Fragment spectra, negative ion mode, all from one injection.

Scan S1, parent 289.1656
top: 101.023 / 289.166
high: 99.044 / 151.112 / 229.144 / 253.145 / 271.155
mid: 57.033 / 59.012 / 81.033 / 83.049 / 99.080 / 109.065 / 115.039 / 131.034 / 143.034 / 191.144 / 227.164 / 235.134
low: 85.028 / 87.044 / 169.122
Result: Composition C14H25O6-; not identified further. CE 27.5.

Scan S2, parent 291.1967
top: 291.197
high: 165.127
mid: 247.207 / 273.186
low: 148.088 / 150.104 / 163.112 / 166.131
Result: Tentative composition C18H27O3-. This spectrum alone may not be enough to confirm it. CE 27.5.

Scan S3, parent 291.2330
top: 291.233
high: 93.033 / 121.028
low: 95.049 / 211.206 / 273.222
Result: C19H31O2-; most likely C19H32O2 as [M-H]-. No structure assigned. CE 27.5.

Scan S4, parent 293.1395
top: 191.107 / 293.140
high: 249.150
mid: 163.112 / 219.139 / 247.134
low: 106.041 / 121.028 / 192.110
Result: Composition C16H21O5-; not identified further. CE 27.5.

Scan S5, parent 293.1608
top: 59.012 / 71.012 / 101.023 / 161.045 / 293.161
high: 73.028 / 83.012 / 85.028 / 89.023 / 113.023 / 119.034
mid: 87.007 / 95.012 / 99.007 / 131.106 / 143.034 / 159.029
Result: C13H25O7-; most likely C13H26O7 as [M-H]-. No structure assigned. CE 27.5.

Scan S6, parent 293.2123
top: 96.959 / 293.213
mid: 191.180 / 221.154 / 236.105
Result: Tentative composition C18H29O3-. This spectrum alone may not be enough to confirm it. CE 27.5.

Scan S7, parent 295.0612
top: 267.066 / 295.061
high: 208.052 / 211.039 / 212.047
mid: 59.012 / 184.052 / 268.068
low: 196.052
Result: C17H11O5-; most likely C17H12O5 as [M-H]-. No structure assigned. Confidence 0.89. CE 27.5.
Annotated peaks: 184.052: C12H8O2-•; 208.052: C14H8O2-•; 211.039: C13H7O3- loss of C4H4O2; 212.047: C13H8O3-•; 267.066: C16H11O4- loss of CO; 295.061: C17H11O5- precursor

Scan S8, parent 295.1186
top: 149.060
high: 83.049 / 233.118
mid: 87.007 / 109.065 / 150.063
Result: C15H19O6-; most likely C15H20O6 as [M-H]-. No structure assigned. CE 27.5.

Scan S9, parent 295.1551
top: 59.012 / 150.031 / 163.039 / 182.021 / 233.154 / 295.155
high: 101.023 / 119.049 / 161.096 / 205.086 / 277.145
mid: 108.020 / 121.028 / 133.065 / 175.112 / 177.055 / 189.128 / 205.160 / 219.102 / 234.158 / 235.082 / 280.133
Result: C16H23O5-; most likely C16H24O5 as [M-H]-. No structure assigned. CE 27.5.

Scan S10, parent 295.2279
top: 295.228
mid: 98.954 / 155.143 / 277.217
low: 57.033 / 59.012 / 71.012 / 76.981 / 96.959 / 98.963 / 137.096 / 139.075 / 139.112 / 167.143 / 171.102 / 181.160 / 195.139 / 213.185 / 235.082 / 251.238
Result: Composition C18H31O3-; not identified further. CE 27.5.

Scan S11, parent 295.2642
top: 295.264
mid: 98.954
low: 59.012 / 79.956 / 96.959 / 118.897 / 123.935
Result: Tentative composition C19H35O2-. CE 27.5.

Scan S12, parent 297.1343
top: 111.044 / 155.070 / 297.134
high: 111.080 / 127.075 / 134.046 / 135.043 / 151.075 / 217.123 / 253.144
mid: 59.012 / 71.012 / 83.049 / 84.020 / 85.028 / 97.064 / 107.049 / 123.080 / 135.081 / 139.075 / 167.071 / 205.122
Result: Composition C15H21O6-; not identified further. CE 27.5.

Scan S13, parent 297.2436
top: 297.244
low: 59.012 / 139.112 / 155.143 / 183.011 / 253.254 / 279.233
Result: Tentative composition C18H33O3-. This spectrum alone may not be enough to confirm it. CE 27.5.

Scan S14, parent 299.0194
top: 271.025 / 299.020
high: 157.086
mid: 63.023 / 71.049 / 99.080 / 109.028 / 113.096 / 133.028 / 171.044 / 199.039 / 201.019 / 215.034 / 227.034 / 243.030 / 255.160 / 272.028 / 281.140
low: 255.030
Result: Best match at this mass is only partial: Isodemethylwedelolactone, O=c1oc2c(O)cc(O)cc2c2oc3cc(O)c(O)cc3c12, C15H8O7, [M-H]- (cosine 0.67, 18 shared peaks). No formula scored well. Mass differences fit CO to 271.025. CE 27.5.

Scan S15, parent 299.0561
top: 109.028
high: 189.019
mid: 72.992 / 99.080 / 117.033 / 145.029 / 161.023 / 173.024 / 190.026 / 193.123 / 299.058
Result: Composition C16H11O6-; not identified further. CE 27.5.

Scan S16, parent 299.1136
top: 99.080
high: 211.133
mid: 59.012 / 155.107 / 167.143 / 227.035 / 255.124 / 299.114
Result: Composition C14H19O7-; not identified further. CE 27.5.

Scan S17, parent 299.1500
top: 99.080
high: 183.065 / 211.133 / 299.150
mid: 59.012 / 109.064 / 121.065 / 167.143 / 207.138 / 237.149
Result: C15H23O6-; most likely C15H24O6 as [M-H]-. No structure assigned. CE 27.5.

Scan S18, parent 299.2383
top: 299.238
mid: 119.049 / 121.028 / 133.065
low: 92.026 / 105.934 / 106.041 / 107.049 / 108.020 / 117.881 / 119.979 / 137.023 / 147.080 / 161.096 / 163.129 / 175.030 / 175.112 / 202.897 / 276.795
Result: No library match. No formula scored well. Small ions: 92.026 C4H2N3-. CE 27.5.

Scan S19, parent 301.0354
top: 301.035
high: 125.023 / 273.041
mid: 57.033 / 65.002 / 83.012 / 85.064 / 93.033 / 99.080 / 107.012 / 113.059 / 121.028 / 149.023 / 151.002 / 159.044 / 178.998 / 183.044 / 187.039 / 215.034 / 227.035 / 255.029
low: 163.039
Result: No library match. No formula scored well. Mass differences fit CO to 273.041, CH2O2 to 255.029, C2H2O3 to 227.035, C3H2O3 to 215.034. CE 27.5.

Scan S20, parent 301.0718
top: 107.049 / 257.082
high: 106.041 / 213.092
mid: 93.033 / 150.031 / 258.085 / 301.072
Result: Composition C16H13O6-; not identified further. CE 27.5.

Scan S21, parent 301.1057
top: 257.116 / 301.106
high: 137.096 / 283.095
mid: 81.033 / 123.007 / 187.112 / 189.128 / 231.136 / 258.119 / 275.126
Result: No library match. Formula candidates: C11H22ClO7- (score 0.21, explains 26%). Mass differences fit H2O to 283.095, CO2 to 257.116. CE 27.5.

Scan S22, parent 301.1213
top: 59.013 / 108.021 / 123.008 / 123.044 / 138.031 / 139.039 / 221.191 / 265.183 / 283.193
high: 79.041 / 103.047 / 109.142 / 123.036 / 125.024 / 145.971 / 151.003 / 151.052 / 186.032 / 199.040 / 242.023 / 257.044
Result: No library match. No formula scored well. CE 27.5.

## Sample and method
Study organism: Ginkgo biloba
Mass spectrometer: Q Exactive
Project: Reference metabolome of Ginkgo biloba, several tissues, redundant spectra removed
